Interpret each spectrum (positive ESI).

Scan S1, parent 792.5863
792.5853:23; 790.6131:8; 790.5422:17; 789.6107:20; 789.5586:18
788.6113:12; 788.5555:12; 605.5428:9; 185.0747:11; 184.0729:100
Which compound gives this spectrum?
Likely formula C46H82NO7P ([M+H]+, ion C46H83NO7P+). Likely class: Glycerophospholipids. (p = 0.85). Retention 10.3 min.

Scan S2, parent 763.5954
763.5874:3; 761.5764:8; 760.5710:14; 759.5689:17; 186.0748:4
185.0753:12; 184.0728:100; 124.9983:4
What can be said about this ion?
Ion formula probably C41H84N2O8P+. Another ion of the same compound would help confirm this. (p = 0.59). Retention 10.4 min.

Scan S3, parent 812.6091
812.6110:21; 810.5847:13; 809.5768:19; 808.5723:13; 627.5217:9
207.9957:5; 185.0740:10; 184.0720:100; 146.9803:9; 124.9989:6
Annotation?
Likely formula C46H86NO8P ([M+H]+, ion C46H87NO8P+). Likely class: Glycerophospholipids. This scan alone may not settle the call. (p = 0.87). Retention 10.6 min.

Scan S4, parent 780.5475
780.5475:52 = precursor; 721.4745:4 = C39H71NaO8P+ (loss of C3H9N); 598.4778:5; 597.4793:10; 575.5008:8
239.2334:2; 185.0756:3; 184.0723:100; 146.9799:31; 124.9999:5
Which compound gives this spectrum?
Ion formula probably C42H80NNaO8P+. Likely class: Glycerophospholipids. (p = 0.62). Retention 10.6 min.

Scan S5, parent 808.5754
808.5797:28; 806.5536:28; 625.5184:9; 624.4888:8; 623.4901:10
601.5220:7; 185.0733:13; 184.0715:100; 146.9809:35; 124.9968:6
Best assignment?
Tentatively the lipid PC 38:6 (C46H80NO8P, [M+H]+). What was isolated is the M+2 isotope of that ion. (p = 0.63). Retention 10.8 min.

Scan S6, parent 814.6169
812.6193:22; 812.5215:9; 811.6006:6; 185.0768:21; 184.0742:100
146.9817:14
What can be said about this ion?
Tentatively the lipid PC 38:3 (C46H86NO8P, [M+H]+). What was isolated is the M+2 isotope of that ion. (p = 0.58). Retention 10.8 min.

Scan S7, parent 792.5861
792.5851:38 = precursor; 790.6266:10; 790.5286:11; 789.6054:12; 788.6119:16
605.5482:10 = C39H73O4+; 603.5428:9; 185.0735:13; 184.0722:100; 125.0005:8
Identity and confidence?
Likely formula C46H82NO7P ([M+H]+, ion C46H83NO7P+). Likely class: Glycerophospholipids. (p = 0.86). Retention 10.9 min.

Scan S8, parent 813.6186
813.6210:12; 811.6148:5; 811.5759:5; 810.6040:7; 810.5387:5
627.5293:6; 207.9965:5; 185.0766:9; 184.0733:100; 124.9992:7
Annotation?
Likely the lipid PC 38:3 (C46H86NO8P, [M+H]+). What was isolated is the M+1 isotope of that ion. (p = 0.89). Retention 10.9 min.

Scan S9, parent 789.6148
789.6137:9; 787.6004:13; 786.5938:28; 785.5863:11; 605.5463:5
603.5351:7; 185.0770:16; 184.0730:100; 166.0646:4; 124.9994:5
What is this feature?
Tentatively the lipid PC 36:1 (C44H86NO8P, [M+H]+). What was isolated is the M+1 isotope of that ion. (p = 0.50). Retention 11.1 min.

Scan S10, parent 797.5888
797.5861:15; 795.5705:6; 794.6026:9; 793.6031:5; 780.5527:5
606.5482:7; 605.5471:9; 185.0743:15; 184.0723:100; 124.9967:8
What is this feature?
Ion formula probably C45H83NO8P+. Retention 11.1 min.

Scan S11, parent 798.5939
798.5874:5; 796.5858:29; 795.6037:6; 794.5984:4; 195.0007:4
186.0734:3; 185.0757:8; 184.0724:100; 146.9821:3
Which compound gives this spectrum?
Ion formula probably C45H83NO8P+. Retention 11.2 min.

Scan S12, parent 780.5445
780.5433:16 = precursor; 597.4793:3; 575.4937:3; 184.0722:100; 146.9803:13 = C2H5NaO4P+
124.9971:4
Annotation?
Ion formula probably C42H80NNaO8P+. Another ion of the same compound would help confirm this. (p = 0.56). Retention 11.2 min.

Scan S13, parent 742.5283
742.5336:80; 740.5281:27; 738.5373:9; 683.4493:8; 604.5344:9 = C38H70NO4+
603.5258:16; 559.4661:9; 537.4805:22; 184.0708:100; 146.9804:28 = C2H5NaO4P+
Best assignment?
Ion formula probably C39H78NNaO8P+. This scan alone may not settle the call. (p = 0.61). Retention 11.2 min.

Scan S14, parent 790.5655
788.6129:18; 787.6041:6; 786.5988:8; 605.5480:6 = C39H73O4+; 603.5300:7
186.0766:4; 185.0760:14; 184.0733:100; 146.9818:3; 125.0000:5
Best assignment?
Likely formula C42H80NO10P ([M+H]+, ion C42H81NO10P+). Likely class: Glycerophospholipids. (p = 0.90). Retention 11.3 min.

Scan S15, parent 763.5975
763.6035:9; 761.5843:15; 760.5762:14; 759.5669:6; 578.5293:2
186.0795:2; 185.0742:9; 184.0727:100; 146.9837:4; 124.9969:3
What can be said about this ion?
Tentatively the lipid PC 33:1 (C41H80NO8P, [M+NH4]+). Another ion of the same compound would help confirm this. (p = 0.52). Retention 11.5 min.

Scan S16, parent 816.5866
816.5884:19 = precursor; 814.6238:8; 813.6127:20; 812.6119:9; 633.5224:6
629.5488:7; 207.9901:6; 185.0779:7; 184.0744:100; 146.9815:7 = C2H5NaO4P+
What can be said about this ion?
Ion formula probably C46H84NNaO7P+. Likely class: Glycerophospholipids. This scan alone may not settle the call. (p = 0.71). Retention 11.5 min.

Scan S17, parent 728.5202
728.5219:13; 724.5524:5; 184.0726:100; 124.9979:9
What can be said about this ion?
Likely formula C40H74NO8P ([M+H]+, ion C40H75NO8P+). Likely class: Glycerophospholipids. (p = 0.83). Retention 11.7 min.

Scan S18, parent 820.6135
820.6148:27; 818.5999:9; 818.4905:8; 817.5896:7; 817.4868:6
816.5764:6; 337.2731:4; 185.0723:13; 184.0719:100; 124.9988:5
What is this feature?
Likely the lipid PC O-40:6 (C48H86NO7P, [M+H]+). This scan alone may not settle the call. (p = 0.80). Retention 11.8 min.

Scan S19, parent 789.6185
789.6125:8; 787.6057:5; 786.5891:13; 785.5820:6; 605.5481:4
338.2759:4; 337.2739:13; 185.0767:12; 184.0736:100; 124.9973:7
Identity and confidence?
Likely the lipid PC 36:1 (C44H86NO8P, [M+H]+). What was isolated is the M+1 isotope of that ion. (p = 0.78). Retention 11.8 min.

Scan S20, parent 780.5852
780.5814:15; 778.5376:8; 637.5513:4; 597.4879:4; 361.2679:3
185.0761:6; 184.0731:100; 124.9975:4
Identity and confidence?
Ion formula probably C45H83NO7P+. This scan alone may not settle the call. (p = 0.55). Retention 11.9 min.

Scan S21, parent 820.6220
820.6217:30 = precursor; 818.5917:7; 363.2895:7 = C23H39O3+; 185.0755:5; 184.0722:100
Best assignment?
Likely formula C48H86NO7P ([M+H]+, ion C48H87NO7P+). Likely class: Glycerophospholipids. (p = 0.78). Retention 12.0 min.

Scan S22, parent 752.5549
752.5537:49 = precursor; 749.5916:11; 613.5667:14; 611.5390:13 = C41H71O3+; 393.2946:12
392.2902:20; 362.2747:12; 361.2715:56 = C23H37O3+; 184.0727:100; 146.9802:18
Identity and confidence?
Ion formula probably C43H79NO7P+. Likely class: Glycerophospholipids. This scan alone may not settle the call. (p = 0.83). Retention 12.0 min.

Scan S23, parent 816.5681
814.6222:13; 813.6066:25; 812.5984:23; 363.2825:9; 361.2678:23
339.2853:47 = C21H39O3+; 186.0764:13; 185.0732:18; 184.0713:100; 124.9983:12
Best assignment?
Ion formula probably C44H83NO10P+. This scan alone may not settle the call. (p = 0.66). Retention 12.1 min.

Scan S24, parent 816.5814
813.6763:8; 813.6041:15; 812.5954:20; 362.2732:11; 361.2710:11 = C23H37O3+
340.2888:13; 339.2855:28 = C21H39O3+; 186.0767:9; 185.0745:12; 184.0714:100
Annotation?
Ion formula probably C44H83NO10P+. This scan alone may not settle the call. (p = 0.73). Retention 12.1 min.

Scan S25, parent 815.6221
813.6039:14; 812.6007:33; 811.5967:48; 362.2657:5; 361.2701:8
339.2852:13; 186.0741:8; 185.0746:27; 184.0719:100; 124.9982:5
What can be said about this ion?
Ion formula probably C45H88N2O8P+. Retention 12.1 min.

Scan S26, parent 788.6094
788.6188:20 = precursor; 786.5931:18; 784.5851:7; 600.5020:7; 599.4966:12
340.2886:6; 339.2858:11 = C21H39O3+; 337.2714:28 = C21H37O3+; 313.2699:7 = C19H37O3+; 184.0719:100
Annotation?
Ion formula probably C44H87NO8P+. Likely class: Glycerophospholipids. (p = 0.65). Retention 12.1 min.

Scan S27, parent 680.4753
665.4542:15; 664.4518:44 = C41H63NO4P+ (loss of CH4); 663.4500:88 = C42H64O4P+ (loss of NH3); 607.3912:16 = C38H56O4P+ (loss of C4H11N); 552.3287:18
551.3252:32 = C34H48O4P+; 496.2657:48; 495.2629:100 = C30H40O4P+; 439.2020:38 = C26H32O4P+; 184.0712:14
Best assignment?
Ion formula probably C42H67NO4P+. Likely class: Organic phosphoric acids and derivatives. (p = 0.86). Retention 12.2 min.

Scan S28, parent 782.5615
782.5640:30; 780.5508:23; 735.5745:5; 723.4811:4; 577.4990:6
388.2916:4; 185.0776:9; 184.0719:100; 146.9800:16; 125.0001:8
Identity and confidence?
Likely the lipid PC 36:5 (C44H78NO8P, [M+H]+). What was isolated is the M+2 isotope of that ion. (p = 0.84). Retention 12.3 min.

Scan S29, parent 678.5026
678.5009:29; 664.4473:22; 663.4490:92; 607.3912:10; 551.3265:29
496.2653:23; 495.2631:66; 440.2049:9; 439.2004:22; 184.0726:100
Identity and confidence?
Likely the lipid PC 28:0 (C36H72NO8P, [M+H]+). Some main peaks are unassigned, so the spectrum may be mixed. Retention 12.3 min.

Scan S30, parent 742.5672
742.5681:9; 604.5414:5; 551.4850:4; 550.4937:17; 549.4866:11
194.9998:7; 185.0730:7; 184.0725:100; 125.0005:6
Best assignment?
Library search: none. Ranked ion formulas (unconfirmed): C40H82NNaO7P+ (score 0.22, explains 100%). Retention 12.3 min.

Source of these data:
Organism: Homo sapiens
Acquired on: maXis
Sample metadata: extract: ethyl acetate:methanol:water 2:2:1; clinical group: cystic fibrosis; material: lung tissue
Project: Cystic Fibrosis Human lung tissue
